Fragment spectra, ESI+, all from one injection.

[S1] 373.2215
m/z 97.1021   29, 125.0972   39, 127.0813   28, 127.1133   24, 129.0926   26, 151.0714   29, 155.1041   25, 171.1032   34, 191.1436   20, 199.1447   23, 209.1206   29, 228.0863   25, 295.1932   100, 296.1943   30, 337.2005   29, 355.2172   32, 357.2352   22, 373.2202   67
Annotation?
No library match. Formula: undetermined. Losses from the precursor: 2 H2O to 337.2005. Low-mass fragments fit 97.1021 C7H13+. RT = 4.1 min

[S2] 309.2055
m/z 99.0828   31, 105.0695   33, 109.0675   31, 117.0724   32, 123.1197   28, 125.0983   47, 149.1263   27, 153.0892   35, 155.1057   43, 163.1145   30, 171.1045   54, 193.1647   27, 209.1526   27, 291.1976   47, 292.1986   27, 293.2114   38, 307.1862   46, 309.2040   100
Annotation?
Best ion formula, uncertain: C18H29O4+. Much of the strong signal is not assigned to this ion. RT = 4.2 min

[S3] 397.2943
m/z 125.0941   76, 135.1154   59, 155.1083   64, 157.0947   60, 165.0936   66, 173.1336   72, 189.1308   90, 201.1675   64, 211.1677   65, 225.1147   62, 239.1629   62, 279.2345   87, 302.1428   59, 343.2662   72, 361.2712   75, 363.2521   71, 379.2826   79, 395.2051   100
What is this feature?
Best ion formula, uncertain: C23H41O5+. A better scan would help confirm this. RT = 4.2 min

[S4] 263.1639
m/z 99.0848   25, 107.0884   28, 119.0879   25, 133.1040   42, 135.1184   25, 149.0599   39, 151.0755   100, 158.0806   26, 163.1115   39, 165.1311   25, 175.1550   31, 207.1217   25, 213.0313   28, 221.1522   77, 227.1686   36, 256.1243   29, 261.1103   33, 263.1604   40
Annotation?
Best ion formula, uncertain: C16H23O3+. Much of the strong signal is not assigned to this ion. RT = 4.2 min

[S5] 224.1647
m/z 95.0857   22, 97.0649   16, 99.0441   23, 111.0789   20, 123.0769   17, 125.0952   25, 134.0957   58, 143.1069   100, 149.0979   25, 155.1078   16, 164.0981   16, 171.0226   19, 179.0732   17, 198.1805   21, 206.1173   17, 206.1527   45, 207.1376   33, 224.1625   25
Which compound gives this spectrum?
Ion formula C13H22NO2+; adduct and structure open. RT = 4.3 min

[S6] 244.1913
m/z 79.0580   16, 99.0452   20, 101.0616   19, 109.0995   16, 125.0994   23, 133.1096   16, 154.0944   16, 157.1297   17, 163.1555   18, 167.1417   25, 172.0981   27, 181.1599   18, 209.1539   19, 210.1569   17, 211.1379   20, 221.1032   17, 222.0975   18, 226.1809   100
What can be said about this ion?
Ion formula C13H26NO3+; adduct and structure open. RT = 4.3 min

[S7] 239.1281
m/z 99.0433   12 = C5H7O2+, 105.0333   55 = C7H5O+, 117.0904   14 = C6H13O2+, 118.0943   15, 125.0953   15 = C8H13O+, 133.1013   11 = C10H13+, 163.0763   100 = C10H11O2+ (loss of C3H8O2), 164.0770   15, 177.0889   10, 185.0629   9, 197.0783   10, 203.1498   10, 217.0983   10, 220.1290   21, 221.1566   13, 222.1518   16, 224.0988   10, 239.1266   13 = precursor
What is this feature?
Ion C13H19O4+, likely [M+H]+ of C13H18O4; structure open. Confidence 0.83. RT = 4.3 min.
Structure candidates for C13H18O4 [M+H]+, most likely first: 1-(2-hydroxypropoxy)propan-2-yl benzoate, CC(O)COCC(C)OC(=O)c1ccccc1 (0.38); 1-(1-hydroxypropan-2-yloxy)propan-2-yl benzoate, CC(CO)OCC(C)OC(=O)c1ccccc1 (0.10); other (0.52)

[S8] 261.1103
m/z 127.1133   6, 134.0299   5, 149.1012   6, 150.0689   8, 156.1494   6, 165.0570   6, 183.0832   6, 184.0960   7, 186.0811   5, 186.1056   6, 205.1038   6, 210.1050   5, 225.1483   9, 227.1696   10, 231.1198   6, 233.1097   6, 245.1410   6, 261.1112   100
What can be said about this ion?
Ion formula C13H18NaO4+; adduct and structure open. Another ion of the same compound would help confirm this. RT = 4.4 min

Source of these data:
Organism: Homo sapiens
Acquired on: maXis
Preparation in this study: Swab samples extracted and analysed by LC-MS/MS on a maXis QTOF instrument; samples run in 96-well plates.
Material: skin of right hand
Study: Amazon skin and environmental samples
MassIVE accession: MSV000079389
